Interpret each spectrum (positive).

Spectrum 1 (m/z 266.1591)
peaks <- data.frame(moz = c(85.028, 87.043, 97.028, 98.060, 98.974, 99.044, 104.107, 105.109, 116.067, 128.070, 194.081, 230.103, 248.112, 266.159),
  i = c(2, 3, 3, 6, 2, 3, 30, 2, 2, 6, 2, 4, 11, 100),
  assignment = c("C4H5O2+", NA, "C5H5O2+", "C5H8NO+", NA, "C5H7O2+", "C5H14NO+", NA, NA, "C6H10NO2+", NA, NA, NA, "C11H24NO6+ (precursor)"))
ID: Tentatively C[N+](C)(C)CCOC1OC(CO)C(O)C(O)C1O or a related isomer (C11H24NO6, [M]+). Retention 0.2 min.
Possible structures for C11H24NO6 [M]+ (probability): C[N+](C)(C)CCOC1OC(CO)C(O)C(O)C1O, p=0.62; C[N+](C)(C)CCOCC1OC(O)C(O)C(O)C1O, p=0.04; none of these, p=0.34

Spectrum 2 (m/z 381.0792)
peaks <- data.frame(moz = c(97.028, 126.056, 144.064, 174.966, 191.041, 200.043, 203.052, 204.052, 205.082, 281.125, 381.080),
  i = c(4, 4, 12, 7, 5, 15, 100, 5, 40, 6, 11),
  assignment = c("C5H5O2+", NA, NA, NA, NA, "C10H9NaO3+•", "C6H12NaO6+", NA, "C10H14NaO3+", NA, "C15H18NaO10+ (precursor)"))
ID: Likely formula C15H18O10 ([M+Na]+, ion C15H18NaO10+). A better scan would help confirm this. Retention 0.3 min.

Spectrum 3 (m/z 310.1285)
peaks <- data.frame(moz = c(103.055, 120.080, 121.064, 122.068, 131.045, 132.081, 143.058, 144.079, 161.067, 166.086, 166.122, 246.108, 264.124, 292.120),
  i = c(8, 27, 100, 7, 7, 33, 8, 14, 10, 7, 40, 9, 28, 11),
  assignment = c(NA, "C8H10N+", "C8H9O+", NA, NA, "C9H10N+", NA, NA, NA, "C9H12NO2+", "C10H16NO+", NA, NA, NA))
ID: Best ion formula, uncertain: C15H20NO6+. Retention 0.5 min.

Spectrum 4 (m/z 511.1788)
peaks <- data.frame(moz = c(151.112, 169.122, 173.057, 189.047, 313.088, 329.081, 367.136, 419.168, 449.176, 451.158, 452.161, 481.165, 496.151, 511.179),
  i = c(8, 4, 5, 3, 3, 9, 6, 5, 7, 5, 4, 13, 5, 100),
  assignment = c("C10H15O+", "C10H17O2+", "C9H10NaO2+", NA, "C12H18NaO8+", "C12H18NaO9+", NA, NA, "C21H30NaO9+ (loss of CH2O3)", NA, "C20H29NaO10+•", "C21H30NaO11+ (loss of CH2O)", "C21H29NaO12+•", "C22H32NaO12+ (precursor)"))
ID: Best ion formula, uncertain: C22H32NaO12+. Retention 3.4 min.

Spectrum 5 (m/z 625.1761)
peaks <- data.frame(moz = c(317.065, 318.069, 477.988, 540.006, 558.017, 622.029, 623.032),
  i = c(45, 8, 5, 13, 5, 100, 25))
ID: Ion formula C28H33O16+; adduct and structure open. Much of the strong signal is not assigned to this ion. Retention 3.9 min.

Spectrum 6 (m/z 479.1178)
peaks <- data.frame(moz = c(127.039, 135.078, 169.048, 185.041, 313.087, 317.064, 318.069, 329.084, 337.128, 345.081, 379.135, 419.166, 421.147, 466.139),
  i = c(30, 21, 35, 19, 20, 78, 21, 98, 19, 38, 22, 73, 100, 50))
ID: Best ion formula, uncertain: C22H23O12+. Retention 4.1 min.

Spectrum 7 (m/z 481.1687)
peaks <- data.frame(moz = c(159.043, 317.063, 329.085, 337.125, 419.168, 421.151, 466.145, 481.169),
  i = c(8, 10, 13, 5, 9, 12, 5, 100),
  assignment = c("C10H7O2+", "C14H14NaO7+", NA, NA, "C20H28NaO8+ (loss of CH2O3)", NA, "C20H27NaO11+•", "C21H30NaO11+ (precursor)"))
ID: Best ion formula, uncertain: C21H30NaO11+. A better scan would help confirm this. Retention 4.1 min.
Possible structures for C21H30O11 [M+Na]+ (probability): Gein, C=CCc1ccc(OC2OC(COC3OCC(O)C(O)C3O)C(O)C(O)C2O)c(OC)c1, p=0.09; Eugenol O-[a-Arabinofuranosyl-(1->6)-b-glucopyranoside], C=CCc1ccc(OC2OC(COC3OC(CO)C(O)C3O)C(O)C(O)C2O)c(OC)c1, p=0.06; 2-Methoxy-4-allylphenyl 6-O-apio-furanosyl-glucopyranoside, C=CCc1ccc(OC2OC(COC3OCC(O)(CO)C3O)C(O)C(O)C2O)c(OC)c1, p=0.06; none of these, p=0.79

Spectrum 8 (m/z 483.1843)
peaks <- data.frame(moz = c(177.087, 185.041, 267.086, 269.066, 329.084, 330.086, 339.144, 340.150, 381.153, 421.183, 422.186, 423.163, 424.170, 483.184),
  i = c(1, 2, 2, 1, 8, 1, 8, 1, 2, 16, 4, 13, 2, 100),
  assignment = c(NA, "C6H10NaO5+", "C13H15O6+", NA, NA, NA, "C17H23O7+", NA, "C19H25O8+", "C20H30NaO8+ (loss of CH2O3)", NA, NA, NA, "C21H32NaO11+ (precursor)"))
ID: Best ion formula, uncertain: C21H32NaO11+. Retention 4.1 min.
Possible structures for C21H32O11 [M+Na]+ (probability): CC1=C(OC2OC(COC(=O)CC(C)(O)CC(=O)O)C(O)C(O)C2O)C(=O)CC(C)(C)C1, p=0.26; none of these, p=0.74

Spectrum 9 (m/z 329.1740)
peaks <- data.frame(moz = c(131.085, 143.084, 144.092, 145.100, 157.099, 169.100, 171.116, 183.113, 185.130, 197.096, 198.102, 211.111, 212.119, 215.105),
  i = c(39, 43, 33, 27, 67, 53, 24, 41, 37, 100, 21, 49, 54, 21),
  assignment = c("C10H11+", "C11H11+", "C11H12+•", "C11H13+", NA, "C13H13+", "C13H15+", NA, NA, "C14H13O+", "C14H14O+•", "C15H15O+", "C15H16O+•", "C14H15O2+"))
ID: Likely formula C20H24O4 ([M+H]+, ion C20H25O4+). Retention 4.4 min.

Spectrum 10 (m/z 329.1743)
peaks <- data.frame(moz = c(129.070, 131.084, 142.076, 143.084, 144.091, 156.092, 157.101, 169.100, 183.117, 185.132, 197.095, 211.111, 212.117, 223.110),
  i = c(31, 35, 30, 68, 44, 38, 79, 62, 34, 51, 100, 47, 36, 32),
  assignment = c(NA, "C10H11+", NA, NA, NA, "C12H12+•", "C12H13+", "C13H13+", NA, "C14H17+", "C14H13O+", "C15H15O+", NA, "C16H15O+"))
ID: Likely formula C20H24O4 ([M+H]+, ion C20H25O4+). Retention 5.1 min.

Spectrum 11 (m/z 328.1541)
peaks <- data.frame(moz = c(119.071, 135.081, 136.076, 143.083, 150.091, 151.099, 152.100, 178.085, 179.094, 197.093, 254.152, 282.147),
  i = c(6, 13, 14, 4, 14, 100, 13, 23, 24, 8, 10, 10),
  assignment = c(NA, "C9H11O+", "C8H10NO+", NA, "C9H12NO+", "C9H13NO+•", NA, "C10H12NO2+", "C10H13NO2+•", NA, "C17H20NO+ (loss of C2H2O3)", "C18H20NO2+ (loss of CH2O2)"))
ID: Best ion formula, uncertain: C19H22NO4+. Retention 6.0 min.

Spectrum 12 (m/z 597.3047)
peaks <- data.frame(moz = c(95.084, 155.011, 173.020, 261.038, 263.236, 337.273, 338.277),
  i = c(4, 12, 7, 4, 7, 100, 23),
  assignment = c(NA, NA, "C3H10O6P+", "C13H9O6+", "C18H31O+", "C21H37O3+", NA))
ID: Tentatively the lipid LPI 18:2 (C27H49O12P, [M+H]+). Retention 6.5 min.

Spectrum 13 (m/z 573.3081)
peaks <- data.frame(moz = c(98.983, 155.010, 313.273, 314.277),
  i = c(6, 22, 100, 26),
  assignment = c("H4O4P+", "C3H8O5P+", "C19H37O3+", NA))
ID: Probably LPI 16:0, C25H49O12P, as [M+H]+. Retention 6.7 min.

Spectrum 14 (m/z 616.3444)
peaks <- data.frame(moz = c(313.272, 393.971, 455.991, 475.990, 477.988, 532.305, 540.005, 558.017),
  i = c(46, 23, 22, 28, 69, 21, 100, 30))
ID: Ion formula C27H55NO12P+; adduct and structure open. Much of the strong signal is not assigned to this ion. Retention 6.8 min.

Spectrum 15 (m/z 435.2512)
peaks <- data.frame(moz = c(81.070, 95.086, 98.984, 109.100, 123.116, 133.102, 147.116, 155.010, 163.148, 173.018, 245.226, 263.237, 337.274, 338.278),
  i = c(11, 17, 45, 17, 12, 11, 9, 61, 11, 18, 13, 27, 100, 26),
  assignment = c("C6H9+", "C7H11+", "H4O4P+", "C8H13+", "C9H15+", "C10H13+", "C11H15+", "C3H8O5P+", "C12H19+", NA, "C18H29+", "C18H31O+", "C21H37O3+ (loss of H3PO4)", NA))
ID: Tentatively the lipid LPA 18:2 (C21H39O7P, [M+H]+). Retention 7.1 min.

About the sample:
Source given for the study: food metagenome
Mass spectrometer: maXis
Method: C18 RP-UHPLC, Bruker maXis Impact Q-TOF, positive mode LC-MS/MS
Material: food and beverage
Extract: ethanol
Data set: Global Foodomics dataset 3500
